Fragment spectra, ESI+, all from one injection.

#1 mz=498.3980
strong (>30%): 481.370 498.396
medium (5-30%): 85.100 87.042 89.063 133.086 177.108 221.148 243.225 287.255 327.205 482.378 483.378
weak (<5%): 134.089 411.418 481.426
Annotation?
The ion is C25H56NO8+. A better scan would help confirm this. Elutes at 2.5 min.

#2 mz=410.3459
strong (>30%): 57.070 [C4H9+] 71.085 [C5H11+] 89.060 133.087
medium (5-30%): 73.063 [C4H9O+] 85.103 87.045 [C4H7O2+] 90.060 151.096 [C6H15O4+] 155.176 239.150 [C10H23O6+] 240.155 277.167 393.321 [C21H45O6+ loss of NH3] 394.319 [C20H44NO6+ loss of CH4]
weak (<5%): 177.106 195.123 241.151
Identity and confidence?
Tentatively 2-[2-[2-[2-(2-undecoxyethoxy)ethoxy]ethoxy]ethoxy]ethanol, CCCCCCCCCCCOCCOCCOCCOCCOCCO or a related isomer (C21H44O6, [M+NH4]+). Class: Organooxygen compounds. Estimated probability 0.56. Elutes at 2.5 min.
Ranked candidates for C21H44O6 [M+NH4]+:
  0.56 2-[2-[2-[2-(2-undecoxyethoxy)ethoxy]ethoxy]ethoxy]ethanol, CCCCCCCCCCCOCCOCCOCCOCCOCCO
  0.06 CC(C)CCCCCCCCOCCOCCOCCOCCOCCO
  0.05 CCCCCCCC(C)CCOCCOCCOCCOCCOCCO
  0.05 CCC(C)CCCCCCCOCCOCCOCCOCCOCCO
  0.28 something else

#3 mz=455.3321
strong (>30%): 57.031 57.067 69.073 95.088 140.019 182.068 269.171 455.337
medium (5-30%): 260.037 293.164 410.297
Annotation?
Ion formula probably C24H48NaO6+. A better scan would help confirm this. Much of the strong signal is not assigned to this ion. Elutes at 2.8 min.

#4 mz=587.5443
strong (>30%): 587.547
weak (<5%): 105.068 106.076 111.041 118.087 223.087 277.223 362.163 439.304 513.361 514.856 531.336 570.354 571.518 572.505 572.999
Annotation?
The ion is C36H72N2NaO2+. Another ion of the same compound would help confirm this. Elutes at 3.0 min.

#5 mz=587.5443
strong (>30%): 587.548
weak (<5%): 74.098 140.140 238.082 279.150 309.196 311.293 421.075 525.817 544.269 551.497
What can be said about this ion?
The ion is C36H72N2NaO2+. Another ion of the same compound would help confirm this. Elutes at 2.8 min.

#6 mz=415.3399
strong (>30%): 57.034 [C3H5O+] 57.070 [C4H9+]
medium (5-30%): 59.049 [C3H7O+] 68.059 75.047 85.102 [C6H13+] 109.097 272.204
weak (<5%): 69.070 [C5H9+] 71.086 95.091 159.076 160.102
Identity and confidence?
Ion C24H47O5+, likely [M+H]+ of C24H46O5; structure open. Class: Glycerolipids. A better scan would help confirm this. Estimated probability 0.91. Elutes at 2.9 min.

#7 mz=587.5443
strong (>30%): 587.548 [precursor]
medium (5-30%): 57.036 57.070 [C4H9+] 79.054 [C6H7+] 83.050 [C5H7O+] 107.085 [C8H11+]
weak (<5%): 55.053 [C4H7+] 68.055 71.087 93.072 151.108 [C8H16NaO+] 163.075 187.143 [C9H19N2O2+] 201.126 242.281 282.279 [C18H36NO+] 311.287 493.366
Best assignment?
Tentatively N-[2-(hexadecanoylamino)ethyl]octadecanamide, CCCCCCCCCCCCCCCCCC(=O)NCCNC(=O)CCCCCCCCCCCCCCC or a related isomer (C36H72N2O2, [M+Na]+). Another ion of the same compound would help confirm this. Estimated probability 0.69. Elutes at 2.8 min.

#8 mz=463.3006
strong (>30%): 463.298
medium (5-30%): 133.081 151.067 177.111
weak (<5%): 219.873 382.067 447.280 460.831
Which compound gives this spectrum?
Ion formula probably C25H44NaO6+. A better scan would help confirm this. Elutes at 2.6 min.

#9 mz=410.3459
strong (>30%): 57.071 [C4H9+] 89.060
medium (5-30%): 63.043 [C2H7O2+] 71.088 85.101 [C6H13+] 87.045 [C4H7O2+] 90.062 97.102 [C7H13+] 352.261
weak (<5%): 247.016 294.931
Annotation?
Tentatively 2-[2-[2-[2-(2-undecoxyethoxy)ethoxy]ethoxy]ethoxy]ethanol, CCCCCCCCCCCOCCOCCOCCOCCOCCO or a related isomer (C21H44O6, [M+NH4]+). Class: Organooxygen compounds. Estimated probability 0.59. Elutes at 2.5 min.
Ranked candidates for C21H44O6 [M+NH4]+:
  0.59 2-[2-[2-[2-(2-undecoxyethoxy)ethoxy]ethoxy]ethoxy]ethanol, CCCCCCCCCCCOCCOCCOCCOCCOCCO
  0.41 something else

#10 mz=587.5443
strong (>30%): 587.546 [precursor]
weak (<5%): 59.049 [C3H7O+] 73.063 [C4H9O+] 87.042 [C4H7O2+] 95.086 [C7H11+] 105.068 117.086 121.098 133.100 [C10H13+] 243.280 [C15H35N2+] 267.274 291.243 311.290 [C20H39O2+] 317.238 319.306 [C19H40N2Na+] 401.305 402.366 [C25H49NNaO+] 423.283
Best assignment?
Tentatively N-[2-(hexadecanoylamino)ethyl]octadecanamide, CCCCCCCCCCCCCCCCCC(=O)NCCNC(=O)CCCCCCCCCCCCCCC or a related isomer (C36H72N2O2, [M+Na]+). Another ion of the same compound would help confirm this. Estimated probability 0.69. Elutes at 2.9 min.

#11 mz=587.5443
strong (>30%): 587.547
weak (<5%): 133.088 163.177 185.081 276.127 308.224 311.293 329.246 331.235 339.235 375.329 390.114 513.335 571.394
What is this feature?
Ion formula probably C36H72N2NaO2+. Another ion of the same compound would help confirm this. Elutes at 2.9 min.

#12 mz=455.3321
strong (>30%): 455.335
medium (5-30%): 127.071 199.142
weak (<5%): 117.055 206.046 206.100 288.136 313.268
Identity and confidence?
Ion formula probably C24H48NaO6+. A better scan would help confirm this. Elutes at 2.9 min.

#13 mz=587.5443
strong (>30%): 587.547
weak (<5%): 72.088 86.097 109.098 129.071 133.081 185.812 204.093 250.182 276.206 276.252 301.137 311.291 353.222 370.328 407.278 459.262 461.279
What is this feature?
The ion is C36H72N2NaO2+. Another ion of the same compound would help confirm this. Elutes at 2.8 min.

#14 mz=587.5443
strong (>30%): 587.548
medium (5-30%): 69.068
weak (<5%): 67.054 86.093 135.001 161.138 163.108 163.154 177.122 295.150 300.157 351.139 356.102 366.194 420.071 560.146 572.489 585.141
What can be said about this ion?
The ion is C36H72N2NaO2+. Another ion of the same compound would help confirm this. Elutes at 2.8 min.

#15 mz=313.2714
strong (>30%): 57.069 [C4H9+] 71.085 [C5H11+] 85.100 [C6H13+]
medium (5-30%): 55.053 [C4H7+] 57.034 [C3H5O+] 58.073 67.050 69.069 [C5H9+] 79.051 81.073 82.073 95.087 [C7H11+] 97.101 [C7H13+] 109.105 111.114 173.149 257.243 313.273 [precursor]
What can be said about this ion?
Probably MG 16:0, C19H38O4, as [M+H-H2O]+. Estimated probability 0.82. Elutes at 2.8 min.

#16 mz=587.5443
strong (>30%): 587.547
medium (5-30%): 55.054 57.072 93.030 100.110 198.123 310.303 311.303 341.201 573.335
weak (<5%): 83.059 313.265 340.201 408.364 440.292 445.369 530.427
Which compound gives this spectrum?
Ion formula probably C36H72N2NaO2+. Another ion of the same compound would help confirm this. Elutes at 2.9 min.

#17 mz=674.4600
strong (>30%): 545.309 [C31H45O8+] 601.372 [C35H53O8+ loss of C4H11N] 674.465 [precursor]
medium (5-30%): 267.123 [C14H19O5+] 323.179 [C25H23+] 415.166 433.182 [C23H29O8+] 471.237 489.249 [C27H37O8+] 490.249 527.298 546.313 547.332 583.357 600.360 602.386 657.431 [C39H61O8+ loss of NH3] 658.447
Annotation?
Tentatively CC(C)(C)c1cc(CCC(=O)OCC(CO)(CO)COC(=O)CCc2cc(C(C)(C)C)c(O)c(C(C)(C)C)c2)cc(C(C)(C)C)c1O (C39H60O8, [M+NH4]+). Class: Benzene and substituted derivatives. A better scan would help confirm this. Estimated probability 0.68. Elutes at 2.8 min.
Ranked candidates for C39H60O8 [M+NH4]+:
  0.68 CC(C)(C)c1cc(CCC(=O)OCC(CO)(CO)COC(=O)CCc2cc(C(C)(C)C)c(O)c(C(C)(C)C)c2)cc(C(C)(C)C)c1O
  0.32 something else

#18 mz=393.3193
strong (>30%): 85.102 [C6H13+] 89.059 133.085
medium (5-30%): 57.070 [C4H9+] 71.085 [C5H11+] 90.061 97.098 99.113 100.120 135.099 195.119 239.150 [C10H23O6+] 376.253
weak (<5%): 134.095 195.884 349.279
Identity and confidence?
Tentatively 2-[2-[2-[2-(2-undecoxyethoxy)ethoxy]ethoxy]ethoxy]ethanol, CCCCCCCCCCCOCCOCCOCCOCCOCCO or a related isomer (C21H44O6, [M+H]+). Class: Organooxygen compounds. Estimated probability 0.69. Elutes at 2.5 min.
Ranked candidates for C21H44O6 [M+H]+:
  0.69 2-[2-[2-[2-(2-undecoxyethoxy)ethoxy]ethoxy]ethoxy]ethanol, CCCCCCCCCCCOCCOCCOCCOCCOCCO
  0.31 something else

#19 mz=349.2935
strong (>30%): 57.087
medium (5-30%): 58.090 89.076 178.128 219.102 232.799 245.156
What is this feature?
Ion formula probably C19H41O5+. A better scan would help confirm this. Much of the strong signal is not assigned to this ion. Elutes at 2.5 min.

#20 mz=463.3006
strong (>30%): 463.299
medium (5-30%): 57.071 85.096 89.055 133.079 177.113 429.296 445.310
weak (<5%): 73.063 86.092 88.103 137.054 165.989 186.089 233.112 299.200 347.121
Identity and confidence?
Ion formula probably C25H44NaO6+. A better scan would help confirm this. Elutes at 2.6 min.

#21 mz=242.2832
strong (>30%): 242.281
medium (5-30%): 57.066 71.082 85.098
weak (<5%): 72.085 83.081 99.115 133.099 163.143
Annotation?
The ion is C16H36N+. A better scan would help confirm this. Elutes at 2.6 min.

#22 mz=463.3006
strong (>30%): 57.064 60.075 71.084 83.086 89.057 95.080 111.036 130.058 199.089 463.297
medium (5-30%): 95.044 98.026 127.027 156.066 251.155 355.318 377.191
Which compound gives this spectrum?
Ion formula probably C25H44NaO6+. A better scan would help confirm this. Much of the strong signal is not assigned to this ion. Elutes at 2.6 min.

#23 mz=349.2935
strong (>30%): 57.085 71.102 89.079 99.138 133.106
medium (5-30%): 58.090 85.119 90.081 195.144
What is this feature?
Ion formula probably C19H41O5+. A better scan would help confirm this. Much of the strong signal is not assigned to this ion. Elutes at 2.5 min.

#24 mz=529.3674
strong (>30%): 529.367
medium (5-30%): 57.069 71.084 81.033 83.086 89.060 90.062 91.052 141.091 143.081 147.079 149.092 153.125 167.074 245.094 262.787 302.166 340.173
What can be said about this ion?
Ion formula probably C29H53O8+. Another ion of the same compound would help confirm this. Elutes at 2.7 min.

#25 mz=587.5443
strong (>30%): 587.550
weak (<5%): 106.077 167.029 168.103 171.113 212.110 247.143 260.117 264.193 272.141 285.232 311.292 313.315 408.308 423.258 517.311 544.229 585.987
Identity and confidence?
Ion formula probably C36H72N2NaO2+. Another ion of the same compound would help confirm this. Elutes at 3.0 min.

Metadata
MS platform: Agilent QTOF
Preparation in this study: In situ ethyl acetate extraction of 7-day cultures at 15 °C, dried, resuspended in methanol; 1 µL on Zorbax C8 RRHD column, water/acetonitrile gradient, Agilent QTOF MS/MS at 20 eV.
Sample metadata: medium: ISP4; run type: medium control
Study: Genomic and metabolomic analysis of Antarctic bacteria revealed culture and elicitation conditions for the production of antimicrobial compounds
Keywords: Metabolome, Antarctic, Bacteria
